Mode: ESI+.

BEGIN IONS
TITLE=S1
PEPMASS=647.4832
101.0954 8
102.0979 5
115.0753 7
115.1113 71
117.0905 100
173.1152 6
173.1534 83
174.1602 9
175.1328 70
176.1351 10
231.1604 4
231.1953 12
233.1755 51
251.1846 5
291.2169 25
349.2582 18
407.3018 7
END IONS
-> Low-mass fragments fit 174.1602 C8H20N3O+. Candidate ion formulas, none certain: C39H67O7+ 0.19. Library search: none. It comes off at 554 s.

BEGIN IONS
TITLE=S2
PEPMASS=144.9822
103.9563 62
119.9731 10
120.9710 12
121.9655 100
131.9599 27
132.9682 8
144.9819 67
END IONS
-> Reads as inorganic or metal-containing ion. Estimated probability 0.80. It comes off at 561 s.

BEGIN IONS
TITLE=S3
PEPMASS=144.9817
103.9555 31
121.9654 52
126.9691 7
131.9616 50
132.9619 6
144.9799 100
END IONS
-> Reads as iron adduct ion (FeC3H7NO2+). Estimated probability 0.95. It comes off at 562 s.

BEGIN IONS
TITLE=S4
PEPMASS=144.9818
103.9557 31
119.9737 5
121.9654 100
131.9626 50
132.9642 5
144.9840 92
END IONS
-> Reads as inorganic or metal-containing ion. Estimated probability 0.80. It comes off at 565 s.

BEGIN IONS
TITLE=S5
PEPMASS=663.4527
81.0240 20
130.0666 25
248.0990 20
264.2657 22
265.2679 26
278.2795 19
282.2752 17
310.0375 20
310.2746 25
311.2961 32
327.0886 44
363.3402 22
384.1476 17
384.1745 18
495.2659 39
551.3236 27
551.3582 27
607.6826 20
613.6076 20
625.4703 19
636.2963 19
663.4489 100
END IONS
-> Ion formula C42H64O4P+; adduct and structure open. This scan alone may not settle the call. Much of the strong signal is not assigned to this ion. It comes off at 569 s.

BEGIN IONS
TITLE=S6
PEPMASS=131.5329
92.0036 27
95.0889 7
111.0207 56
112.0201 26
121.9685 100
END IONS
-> Reads as inorganic or metal-containing ion. This scan alone may not settle the call. Estimated probability 0.71. It comes off at 580 s.

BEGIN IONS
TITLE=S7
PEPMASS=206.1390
76.0738 3 C3H10NO+
102.0604 3
113.1421 1
145.9678 2
146.9656 3
158.9794 2
163.0957 3 C7H15O4+ (loss of C2H5N)
170.1183 5 C9H16NO2+ (loss of 2 H2O)
188.1272 22 C9H18NO3+ (loss of H2O)
189.1368 3
203.9553 2
203.9995 2
206.1381 100 precursor
END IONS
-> Likely Dexpanthenol, CC(C)(CO)C(O)C(=O)NCCCO (C9H19NO4, [M+H]+). Class: Fatty Acyls. Estimated probability 0.88. It comes off at 587 s.
Ranked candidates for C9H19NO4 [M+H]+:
Dexpanthenol, CC(C)(CO)C(O)C(=O)NCCCO, p=88%
not listed, p=12%

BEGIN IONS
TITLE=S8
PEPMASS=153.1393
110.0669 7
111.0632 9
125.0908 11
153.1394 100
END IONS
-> Ion formula C9H17N2+; adduct and structure open. This scan alone may not settle the call. It comes off at 595 s.

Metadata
Organism or sample type: Homo sapiens
Instrument: maXis
Preparation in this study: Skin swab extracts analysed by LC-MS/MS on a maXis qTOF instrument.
Material: skin swab extract
Study: skin swabs
